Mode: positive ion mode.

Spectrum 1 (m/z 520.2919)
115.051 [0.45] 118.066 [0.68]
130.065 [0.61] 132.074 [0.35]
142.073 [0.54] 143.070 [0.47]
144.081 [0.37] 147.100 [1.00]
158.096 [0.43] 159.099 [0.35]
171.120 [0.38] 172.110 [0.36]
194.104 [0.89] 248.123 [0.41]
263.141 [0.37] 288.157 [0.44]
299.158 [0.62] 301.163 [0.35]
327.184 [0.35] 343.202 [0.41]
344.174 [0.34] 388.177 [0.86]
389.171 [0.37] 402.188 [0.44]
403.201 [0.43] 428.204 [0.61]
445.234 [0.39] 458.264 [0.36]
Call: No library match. No formula scored well. Fragments with one fitting formula: 158.096 C11H12N+, 144.081 C10H10N+, 130.065 C9H8N+. tR 1.5 min.

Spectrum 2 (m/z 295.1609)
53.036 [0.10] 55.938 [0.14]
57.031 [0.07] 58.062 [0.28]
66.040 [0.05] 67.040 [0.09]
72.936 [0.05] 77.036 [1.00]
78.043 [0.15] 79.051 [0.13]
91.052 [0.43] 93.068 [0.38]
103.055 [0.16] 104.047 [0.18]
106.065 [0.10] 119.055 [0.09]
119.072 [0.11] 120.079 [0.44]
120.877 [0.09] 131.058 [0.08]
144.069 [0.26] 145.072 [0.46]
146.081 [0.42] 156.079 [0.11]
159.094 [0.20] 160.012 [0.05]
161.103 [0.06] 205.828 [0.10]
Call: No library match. No formula scored well. Fragments with one fitting formula: 146.081 C6H12NO3+, 106.065 C7H8N+. tR 0.9 min.

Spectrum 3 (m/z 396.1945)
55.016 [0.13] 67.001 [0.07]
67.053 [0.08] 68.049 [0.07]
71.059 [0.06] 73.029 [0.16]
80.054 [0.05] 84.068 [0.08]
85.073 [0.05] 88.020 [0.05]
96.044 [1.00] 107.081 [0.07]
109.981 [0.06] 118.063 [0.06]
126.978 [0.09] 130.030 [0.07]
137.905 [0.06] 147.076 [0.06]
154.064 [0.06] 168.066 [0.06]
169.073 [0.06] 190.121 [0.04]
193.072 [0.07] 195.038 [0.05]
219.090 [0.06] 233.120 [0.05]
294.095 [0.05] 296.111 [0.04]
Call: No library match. Candidate ion formulas, none certain: C19H30N3O4S+ (87% of fragment height). Fragments with one fitting formula: 73.029 C3H5O2+, 71.059 C3H7N2+. tR 1.5 min.

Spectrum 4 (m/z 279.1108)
51.022 [0.38][C4H3+] 65.039 [0.20][C5H5+]
66.044 [0.14] 67.052 [0.08]
69.050 [0.07] 77.037 [1.00][C6H5+]
81.031 [0.11] 92.047 [0.28]
93.053 [0.07] 94.065 [0.39][C6H8N+]
95.927 [0.07] 96.045 [0.39][C5H6NO+]
102.043 [0.11] 103.055 [0.12][C8H7+]
106.067 [0.08] 116.046 [0.37]
117.056 [0.11] 123.065 [0.09]
127.054 [0.50][C10H7+] 128.059 [0.94]
129.056 [0.09] 130.065 [0.11]
131.067 [0.07] 135.062 [0.09]
139.051 [0.18][C6H7N2O2+] 154.064 [0.58][C11H8N+]
156.079 [0.06][C11H10N+] 182.055 [0.16]
Call: Ion C17H15N2O2+, likely [M+H]+ of C17H14N2O2; structure open. Estimated probability 0.87. tR 1.4 min.

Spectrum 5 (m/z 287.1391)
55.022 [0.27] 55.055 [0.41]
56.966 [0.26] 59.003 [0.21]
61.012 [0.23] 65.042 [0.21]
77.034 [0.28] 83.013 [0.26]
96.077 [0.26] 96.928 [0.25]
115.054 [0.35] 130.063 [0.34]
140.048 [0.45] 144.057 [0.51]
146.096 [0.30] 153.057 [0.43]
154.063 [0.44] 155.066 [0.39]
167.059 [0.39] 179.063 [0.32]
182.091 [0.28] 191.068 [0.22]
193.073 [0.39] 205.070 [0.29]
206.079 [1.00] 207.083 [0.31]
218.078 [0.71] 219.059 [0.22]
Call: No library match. No formula scored well. Fragments with one fitting formula: 115.054 C9H7+, 83.013 C4H3O2+, 55.055 C4H7+. tR 1.0 min.

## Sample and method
Source: Antarctic bacteria
Acquired on: Agilent QTOF
Preparation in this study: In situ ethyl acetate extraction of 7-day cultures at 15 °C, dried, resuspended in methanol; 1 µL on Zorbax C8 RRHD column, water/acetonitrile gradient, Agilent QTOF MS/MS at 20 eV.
Treatment: lipopolysaccharide (LPS)
Medium: ISP4
Data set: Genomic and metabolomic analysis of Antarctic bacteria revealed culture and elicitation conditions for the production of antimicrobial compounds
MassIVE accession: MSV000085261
